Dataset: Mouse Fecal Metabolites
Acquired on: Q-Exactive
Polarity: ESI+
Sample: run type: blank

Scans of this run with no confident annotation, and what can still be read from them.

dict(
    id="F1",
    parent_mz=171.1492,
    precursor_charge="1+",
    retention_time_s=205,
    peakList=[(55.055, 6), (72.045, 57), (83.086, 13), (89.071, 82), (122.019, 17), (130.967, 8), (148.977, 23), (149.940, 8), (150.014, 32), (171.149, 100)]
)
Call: [M+H]+ of C9H18N2O; best candidate, uncertain: 3-Cyclohexyl-1,1-dimethylurea, CN(C)C(=O)NC1CCCCC1.
Structure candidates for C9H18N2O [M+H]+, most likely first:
3-Cyclohexyl-1,1-dimethylurea, CN(C)C(=O)NC1CCCCC1 (0.62)
none of these (0.38)
Annotated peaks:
m/z 55.055 C4H7+ loss of C5H12N2O
m/z 72.045 C3H6NO+ loss of C6H13N
m/z 83.086 C6H11+ loss of C3H8N2O
m/z 89.071 C3H9N2O+ loss of C6H10
m/z 171.149 C9H19N2O+ (precursor)

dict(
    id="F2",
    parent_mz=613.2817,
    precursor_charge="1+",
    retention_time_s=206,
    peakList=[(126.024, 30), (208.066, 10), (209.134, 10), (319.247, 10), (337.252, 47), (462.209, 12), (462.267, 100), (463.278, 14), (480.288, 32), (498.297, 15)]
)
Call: Tentatively 3-Sulfocholyltaurine, CC(CCC(=O)NCCS(=O)(=O)O)C1CCC2C3C(O)CC4CC(OS(=O)(=O)O)CCC4(C)C3CC(O)C12C or a related isomer (C26H45NO10S2, [M+NH4]+).
Structure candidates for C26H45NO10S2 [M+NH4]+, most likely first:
3-Sulfocholyltaurine, CC(CCC(=O)NCCS(=O)(=O)O)C1CCC2C3C(O)CC4CC(OS(=O)(=O)O)CCC4(C)C3CC(O)C12C (0.12)
CC(CCC(=O)NCCS(=O)(=O)O)C1CCC2C3C(OS(=O)(=O)O)CC4CC(O)CCC4(C)C3CC(O)C12C (0.06)
none of these (0.82)
Annotated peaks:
m/z 126.024 C2H8NO3S+
m/z 208.066 C7H14NO4S+
m/z 462.209 C25H36NO3S2+ loss of CH13NO7

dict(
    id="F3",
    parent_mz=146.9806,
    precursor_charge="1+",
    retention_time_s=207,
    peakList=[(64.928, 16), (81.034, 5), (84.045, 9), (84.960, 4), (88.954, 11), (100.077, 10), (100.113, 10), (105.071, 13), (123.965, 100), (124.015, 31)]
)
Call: Reads as inorganic or metal-containing ion. This scan alone may not settle the call.

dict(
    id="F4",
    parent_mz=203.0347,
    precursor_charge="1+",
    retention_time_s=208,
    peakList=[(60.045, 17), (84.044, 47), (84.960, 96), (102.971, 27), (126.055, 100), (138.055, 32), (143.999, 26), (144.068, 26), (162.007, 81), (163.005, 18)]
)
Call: Likely calcium adduct ion: CaC6H10N3ONa+.

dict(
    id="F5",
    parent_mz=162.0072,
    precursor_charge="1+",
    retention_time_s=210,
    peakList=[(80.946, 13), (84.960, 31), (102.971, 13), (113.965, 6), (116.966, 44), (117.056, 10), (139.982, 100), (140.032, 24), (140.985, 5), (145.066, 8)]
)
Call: Reads as inorganic or metal-containing ion.

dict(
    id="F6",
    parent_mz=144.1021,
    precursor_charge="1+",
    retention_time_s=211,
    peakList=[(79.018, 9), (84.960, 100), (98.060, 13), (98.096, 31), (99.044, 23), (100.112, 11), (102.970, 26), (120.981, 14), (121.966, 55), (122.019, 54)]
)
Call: Ion formula C7H14NO2+; adduct and structure open. Much of the strong signal is not assigned to this ion.

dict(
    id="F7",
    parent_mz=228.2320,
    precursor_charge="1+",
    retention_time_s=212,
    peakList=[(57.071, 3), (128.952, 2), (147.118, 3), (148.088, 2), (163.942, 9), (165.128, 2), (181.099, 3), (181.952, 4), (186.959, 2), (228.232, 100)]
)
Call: Ion formula C14H30NO+; adduct and structure open. This scan alone may not settle the call.

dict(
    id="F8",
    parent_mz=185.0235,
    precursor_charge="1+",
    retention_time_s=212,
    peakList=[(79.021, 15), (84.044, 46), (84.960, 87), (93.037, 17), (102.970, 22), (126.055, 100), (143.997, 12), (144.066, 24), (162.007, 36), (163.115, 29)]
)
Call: No annotation.
